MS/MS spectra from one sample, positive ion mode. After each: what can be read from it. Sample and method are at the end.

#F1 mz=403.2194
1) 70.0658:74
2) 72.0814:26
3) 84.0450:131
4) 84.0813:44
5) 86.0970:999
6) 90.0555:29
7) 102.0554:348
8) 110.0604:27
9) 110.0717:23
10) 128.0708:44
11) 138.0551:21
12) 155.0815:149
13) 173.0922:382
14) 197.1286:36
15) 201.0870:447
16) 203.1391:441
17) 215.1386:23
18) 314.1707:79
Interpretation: Likely formula C17H30N4O7 ([M+H]+, ion C17H31N4O7+). Estimated probability 0.90. Retention 429 s.
Peak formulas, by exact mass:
314.1707 C14H24N3O5+ (C3H7NO2 lost)
203.1391 C9H19N2O3+
201.0870 C8H13N2O4+
173.0922 C7H13N2O3+
155.0815 C7H11N2O2+
128.0708 C6H10NO2+
102.0554 C4H8NO2+
86.0970 C5H12N+
84.0813 C5H10N+
84.0450 C4H6NO+
70.0658 C4H8N+

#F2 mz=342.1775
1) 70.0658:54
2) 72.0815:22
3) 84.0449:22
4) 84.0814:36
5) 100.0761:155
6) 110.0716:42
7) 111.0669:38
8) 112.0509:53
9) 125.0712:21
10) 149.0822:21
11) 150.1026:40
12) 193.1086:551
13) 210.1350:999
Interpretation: Losses from the precursor: C5H8O4 to 210.1350. Candidate ion formulas, none certain: C14H24N5O5+ (98% of fragment height). If right, neutral C14H23N5O5, [M+H]+. Under C14H24N5O5+: assigned ions: 193.1086 C9H13N4O+, 112.0509 C4H6N3O+, 110.0716 C5H8N3+, 100.0761 C5H10NO+, 70.0658 C4H8N+. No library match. Retention 430 s.

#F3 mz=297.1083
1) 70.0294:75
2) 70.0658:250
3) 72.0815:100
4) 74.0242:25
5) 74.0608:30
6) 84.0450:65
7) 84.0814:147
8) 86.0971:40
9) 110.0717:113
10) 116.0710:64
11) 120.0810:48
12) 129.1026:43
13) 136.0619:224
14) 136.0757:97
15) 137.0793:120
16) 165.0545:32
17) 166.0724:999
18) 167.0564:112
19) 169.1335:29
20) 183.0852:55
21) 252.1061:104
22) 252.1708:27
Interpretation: Fragments with one fitting formula: 167.0564 C6H7N4O2+, 166.0724 C6H8N5O+, 136.0757 C8H10NO+, 136.0619 C5H6N5+, 116.0710 C5H10NO2+, 110.0717 C5H8N3+, 84.0814 C5H10N+, 84.0450 C4H6NO+, 72.0815 C4H10N+, 70.0658 C4H8N+, 70.0294 C3H4NO+. Formula: undetermined. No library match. Retention 432 s.

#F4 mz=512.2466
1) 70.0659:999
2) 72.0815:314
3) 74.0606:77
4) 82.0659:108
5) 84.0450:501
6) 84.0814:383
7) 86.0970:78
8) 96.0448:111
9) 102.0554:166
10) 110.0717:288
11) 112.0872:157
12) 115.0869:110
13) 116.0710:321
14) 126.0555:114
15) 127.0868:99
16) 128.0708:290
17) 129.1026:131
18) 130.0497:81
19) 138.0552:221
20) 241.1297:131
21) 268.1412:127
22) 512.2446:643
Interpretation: Fragments with one fitting formula: 138.0552 C7H8NO2+, 130.0497 C5H8NO3+, 129.1026 C6H13N2O+, 128.0708 C6H10NO2+, 127.0868 C6H11N2O+, 126.0555 C6H8NO2+, 116.0710 C5H10NO2+, 115.0869 C5H11N2O+, 112.0872 C5H10N3+, 110.0717 C5H8N3+, 102.0554 C4H8NO2+, 96.0448 C5H6NO+, 86.0970 C5H12N+, 84.0814 C5H10N+, 84.0450 C4H6NO+, 74.0606 C3H8NO+. Formula: undetermined. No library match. Retention 434 s.

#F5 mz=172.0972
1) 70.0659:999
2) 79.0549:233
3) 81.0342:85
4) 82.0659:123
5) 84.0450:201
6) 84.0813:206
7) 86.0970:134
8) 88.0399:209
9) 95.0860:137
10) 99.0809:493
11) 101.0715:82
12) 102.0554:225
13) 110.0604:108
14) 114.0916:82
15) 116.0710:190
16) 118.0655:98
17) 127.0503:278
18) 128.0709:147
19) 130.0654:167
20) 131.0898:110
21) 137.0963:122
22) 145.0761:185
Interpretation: Likely formula C8H13NO3 ([M+H]+, ion C8H14NO3+). Estimated probability 0.83. Retention 435 s.
Peak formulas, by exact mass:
128.0709 C6H10NO2+ (C2H4O lost)
118.0655 C8H8N+ (3 H2O lost)
116.0710 C5H10NO2+ (C3H4O lost)
114.0916 C6H12NO+ (C2H2O2 lost)
110.0604 C6H8NO+ (C2H6O2 lost)
102.0554 C4H8NO2+ (C4H6O lost)
99.0809 C6H11O+ (C2H3NO2 lost)
95.0860 C7H11+ (CH3NO3 lost)
88.0399 C3H6NO2+ (C5H8O lost)
86.0970 C5H12N+ (C3H2O3 lost)
84.0813 C5H10N+ (C3H4O3 lost)
84.0450 C4H6NO+ (C4H8O2 lost)
82.0659 C5H8N+ (C3H6O3 lost)
81.0342 C5H5O+ (C3H9NO2 lost)
79.0549 C6H7+ (C2H7NO3 lost)
70.0659 C4H8N+ (C4H6O3 lost)

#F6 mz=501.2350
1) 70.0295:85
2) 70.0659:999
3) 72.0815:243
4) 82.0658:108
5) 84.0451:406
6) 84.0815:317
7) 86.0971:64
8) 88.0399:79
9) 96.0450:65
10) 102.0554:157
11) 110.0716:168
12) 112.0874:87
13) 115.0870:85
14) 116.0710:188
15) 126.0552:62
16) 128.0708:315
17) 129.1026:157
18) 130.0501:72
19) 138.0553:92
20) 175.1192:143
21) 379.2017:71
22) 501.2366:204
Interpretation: Fragments with one fitting formula: 138.0553 C7H8NO2+, 130.0501 C5H8NO3+, 129.1026 C6H13N2O+, 128.0708 C6H10NO2+, 126.0552 C6H8NO2+, 116.0710 C5H10NO2+, 115.0870 C5H11N2O+, 112.0874 C5H10N3+, 110.0716 C5H8N3+, 102.0554 C4H8NO2+, 96.0450 C5H6NO+, 88.0399 C3H6NO2+, 86.0971 C5H12N+, 84.0815 C5H10N+, 84.0451 C4H6NO+, 82.0658 C5H8N+, 72.0815 C4H10N+. Formula: undetermined. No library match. Retention 435 s.

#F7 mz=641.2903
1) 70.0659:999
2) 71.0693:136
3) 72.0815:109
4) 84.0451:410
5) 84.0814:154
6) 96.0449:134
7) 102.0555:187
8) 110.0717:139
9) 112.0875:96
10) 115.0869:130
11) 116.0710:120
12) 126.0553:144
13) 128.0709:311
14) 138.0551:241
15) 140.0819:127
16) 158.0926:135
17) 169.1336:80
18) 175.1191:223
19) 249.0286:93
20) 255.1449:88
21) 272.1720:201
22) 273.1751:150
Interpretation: Fragments with one fitting formula: 169.1336 C9H17N2O+, 158.0926 C6H12N3O2+, 140.0819 C6H10N3O+, 138.0551 C7H8NO2+, 128.0709 C6H10NO2+, 126.0553 C6H8NO2+, 116.0710 C5H10NO2+, 115.0869 C5H11N2O+, 112.0875 C5H10N3+, 110.0717 C5H8N3+, 102.0555 C4H8NO2+, 96.0449 C5H6NO+, 84.0814 C5H10N+, 84.0451 C4H6NO+, 72.0815 C4H10N+. Formula: undetermined. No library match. Retention 436 s.

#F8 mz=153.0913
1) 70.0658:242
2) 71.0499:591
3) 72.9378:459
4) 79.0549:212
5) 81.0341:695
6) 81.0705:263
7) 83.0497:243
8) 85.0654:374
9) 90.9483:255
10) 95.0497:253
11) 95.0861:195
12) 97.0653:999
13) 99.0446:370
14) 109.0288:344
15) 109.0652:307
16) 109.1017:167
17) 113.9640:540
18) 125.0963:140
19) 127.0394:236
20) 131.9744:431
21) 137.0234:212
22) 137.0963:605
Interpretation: Losses from the precursor: CO to 125.0963, CO2 to 109.1017. Fragments with one fitting formula: 137.0963 C9H13O+, 125.0963 C8H13O+, 109.1017 C8H13+, 109.0652 C7H9O+, 109.0288 C6H5O2+, 99.0446 C5H7O2+, 97.0653 C6H9O+, 95.0861 C7H11+, 95.0497 C6H7O+, 85.0654 C5H9O+, 83.0497 C5H7O+, 81.0705 C6H9+, 81.0341 C5H5O+, 79.0549 C6H7+, 71.0499 C4H7O+. Formula: undetermined. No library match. Retention 437 s.

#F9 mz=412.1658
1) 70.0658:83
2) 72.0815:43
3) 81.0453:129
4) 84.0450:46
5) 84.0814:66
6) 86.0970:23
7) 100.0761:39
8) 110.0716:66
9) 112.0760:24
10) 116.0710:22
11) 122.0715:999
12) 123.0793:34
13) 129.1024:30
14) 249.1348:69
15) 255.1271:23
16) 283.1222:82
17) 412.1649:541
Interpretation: Tentative composition C17H26N5O5S+. Estimated probability 0.55. Retention 438 s.
Peak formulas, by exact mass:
412.1649 C17H26N5O5S+ (precursor)
283.1222 C12H19N4O2S+ (C5H7NO3 lost)
249.1348 C12H17N4O2+ (C5H9NO3S lost)
122.0715 C6H8N3+
110.0716 C5H8N3+
84.0814 C5H10N+
84.0450 C4H6NO+
81.0453 C4H5N2+
72.0815 C4H10N+
70.0658 C4H8N+
Possible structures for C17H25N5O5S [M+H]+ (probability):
CC(=O)NC(CSC(CCO)=C(C)N(C=O)Cc1cnc(C)nc1N)C(=O)O (in silico), p=0.14
something else, p=0.86

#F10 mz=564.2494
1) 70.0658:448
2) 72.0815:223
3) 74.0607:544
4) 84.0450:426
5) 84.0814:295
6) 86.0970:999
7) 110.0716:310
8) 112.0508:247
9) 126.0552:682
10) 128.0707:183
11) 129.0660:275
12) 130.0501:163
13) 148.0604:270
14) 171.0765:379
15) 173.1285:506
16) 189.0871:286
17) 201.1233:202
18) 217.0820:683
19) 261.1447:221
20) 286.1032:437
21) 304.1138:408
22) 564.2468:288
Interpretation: Fragments with one fitting formula: 173.1285 C8H17N2O2+, 171.0765 C7H11N2O3+, 130.0501 C5H8NO3+, 129.0660 C5H9N2O2+, 128.0707 C6H10NO2+, 126.0552 C6H8NO2+, 112.0508 C4H6N3O+, 110.0716 C5H8N3+, 86.0970 C5H12N+, 84.0814 C5H10N+, 84.0450 C4H6NO+, 74.0607 C3H8NO+, 72.0815 C4H10N+, 70.0658 C4H8N+. Formula: undetermined. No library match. Retention 438 s.

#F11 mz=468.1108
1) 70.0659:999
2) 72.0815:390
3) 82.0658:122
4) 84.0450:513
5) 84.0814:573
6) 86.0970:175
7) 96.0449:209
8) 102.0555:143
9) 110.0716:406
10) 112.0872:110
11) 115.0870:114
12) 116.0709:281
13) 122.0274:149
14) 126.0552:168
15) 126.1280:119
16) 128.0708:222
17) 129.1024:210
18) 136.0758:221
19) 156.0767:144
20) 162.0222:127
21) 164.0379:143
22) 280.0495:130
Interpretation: Candidate ion formulas, none certain: C16H26N3O9S2+ (90% of fragment height). Under C16H26N3O9S2+: fragments: 280.0495 C9H14NO7S+, 164.0379 C5H10NO3S+, 162.0222 C5H8NO3S+, 156.0767 C6H10N3O2+, 136.0758 C8H10NO+, 129.1024 C6H13N2O+, 128.0708 C6H10NO2+, 126.1280 C8H16N+, 126.0552 C6H8NO2+, 122.0274 C3H8NO2S+, 116.0709 C5H10NO2+, 115.0870 C5H11N2O+, 112.0872 C5H10N3+, 110.0716 C5H8N3+, 102.0555 C4H8NO2+, 96.0449 C5H6NO+, 86.0970 C5H12N+, 84.0814 C5H10N+, 84.0450 C4H6NO+, 82.0658 C5H8N+, 72.0815 C4H10N+, 70.0659 C4H8N+. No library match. Retention 439 s.

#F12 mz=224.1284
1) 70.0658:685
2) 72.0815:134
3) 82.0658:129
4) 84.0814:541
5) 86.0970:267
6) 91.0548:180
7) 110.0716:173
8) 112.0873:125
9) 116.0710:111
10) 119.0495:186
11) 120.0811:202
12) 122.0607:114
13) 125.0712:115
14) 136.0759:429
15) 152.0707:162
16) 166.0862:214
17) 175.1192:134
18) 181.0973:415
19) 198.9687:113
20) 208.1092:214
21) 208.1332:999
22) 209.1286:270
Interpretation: Tentative composition C12H18NO3+. Estimated probability 0.80. Retention 439 s.
Peak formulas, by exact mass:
208.1092 C12H16O3+•
166.0862 C9H12NO2+ (C3H6O lost)
152.0707 C8H10NO2+ (C4H8O lost)
136.0759 C8H10NO+ (C4H8O2 lost)
122.0607 C7H8NO+ (C5H10O2 lost)
120.0811 C8H10N+ (C4H8O3 lost)
119.0495 C8H7O+ (C4H11NO2 lost)
116.0710 C5H10NO2+ (C7H8O lost)
91.0548 C7H7+ (C5H11NO3 lost)
86.0970 C5H12N+ (C7H6O3 lost)
84.0814 C5H10N+ (C7H8O3 lost)
82.0658 C5H8N+ (C7H10O3 lost)
72.0815 C4H10N+ (C8H8O3 lost)
70.0658 C4H8N+ (C8H10O3 lost)

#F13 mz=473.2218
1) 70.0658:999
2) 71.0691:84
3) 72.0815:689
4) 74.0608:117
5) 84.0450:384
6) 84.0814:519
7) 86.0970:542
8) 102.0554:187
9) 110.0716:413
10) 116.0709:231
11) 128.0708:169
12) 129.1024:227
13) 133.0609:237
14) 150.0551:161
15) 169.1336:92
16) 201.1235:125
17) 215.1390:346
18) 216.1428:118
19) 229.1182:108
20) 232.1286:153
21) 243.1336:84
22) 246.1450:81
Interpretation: Fragments with one fitting formula: 169.1336 C9H17N2O+, 129.1024 C6H13N2O+, 128.0708 C6H10NO2+, 116.0709 C5H10NO2+, 110.0716 C5H8N3+, 102.0554 C4H8NO2+, 86.0970 C5H12N+, 84.0814 C5H10N+, 84.0450 C4H6NO+, 72.0815 C4H10N+, 70.0658 C4H8N+. Candidate ion formulas, none certain: C24H33N4O4S+ (94% of fragment height). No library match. Retention 440 s.

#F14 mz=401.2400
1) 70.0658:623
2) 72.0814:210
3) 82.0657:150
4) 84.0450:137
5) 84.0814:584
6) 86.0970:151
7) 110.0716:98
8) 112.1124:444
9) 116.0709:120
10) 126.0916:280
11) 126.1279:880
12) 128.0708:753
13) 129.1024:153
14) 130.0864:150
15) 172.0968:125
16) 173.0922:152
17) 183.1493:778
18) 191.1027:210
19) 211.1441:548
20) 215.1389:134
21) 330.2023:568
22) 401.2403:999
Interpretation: Tentative composition C18H33N4O6+. Estimated probability 0.78. Retention 441 s.
Peak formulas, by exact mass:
401.2403 C18H33N4O6+ (precursor)
330.2023 C15H28N3O5+ (C3H5NO lost)
215.1389 C10H19N2O3+ (C8H14N2O3 lost)
211.1441 C11H19N2O2+ (C7H14N2O4 lost)
191.1027 C7H15N2O4+
183.1493 C10H19N2O+
173.0922 C7H13N2O3+
172.0968 C8H14NO3+
130.0864 C6H12NO2+
129.1024 C6H13N2O+
128.0708 C6H10NO2+
126.1279 C8H16N+
126.0916 C7H12NO+
116.0709 C5H10NO2+
112.1124 C7H14N+
110.0716 C5H8N3+
86.0970 C5H12N+
84.0814 C5H10N+
84.0450 C4H6NO+
82.0657 C5H8N+
72.0814 C4H10N+
70.0658 C4H8N+

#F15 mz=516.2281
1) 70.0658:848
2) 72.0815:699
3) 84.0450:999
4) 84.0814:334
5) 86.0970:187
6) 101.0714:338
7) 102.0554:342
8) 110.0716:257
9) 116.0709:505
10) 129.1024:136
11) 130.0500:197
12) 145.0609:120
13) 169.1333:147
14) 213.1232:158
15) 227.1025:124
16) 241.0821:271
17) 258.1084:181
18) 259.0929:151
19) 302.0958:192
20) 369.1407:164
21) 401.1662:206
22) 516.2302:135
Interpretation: Tentative composition C21H34N5O10+. Another ion of the same compound would help confirm this. Estimated probability 0.66. Retention 441 s.
Peak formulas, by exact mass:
516.2302 C21H34N5O10+ (precursor)
401.1662 C16H25N4O8+ (C5H9NO2 lost)
369.1407 C15H21N4O7+ (C6H13NO3 lost)
302.0958 C6H16N5O9+
259.0929 C10H15N2O6+
258.1084 C10H16N3O5+
241.0821 C10H13N2O5+
227.1025 C10H15N2O4+
213.1232 C10H17N2O3+
169.1333 C9H17N2O+
145.0609 C5H9N2O3+
130.0500 C5H8NO3+
129.1024 C6H13N2O+
116.0709 C5H10NO2+
110.0716 C5H8N3+
102.0554 C4H8NO2+
101.0714 C4H9N2O+
86.0970 C5H12N+
84.0814 C5H10N+
84.0450 C4H6NO+
72.0815 C4H10N+
70.0658 C4H8N+

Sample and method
Organism or sample type: Streptomyces pratensis
Acquired on: Q Exactive
This injection: genotype: wild type; medium: SY; extract: PBS
Title: Comparative genomics metabolomics analysis of Streptomyces species
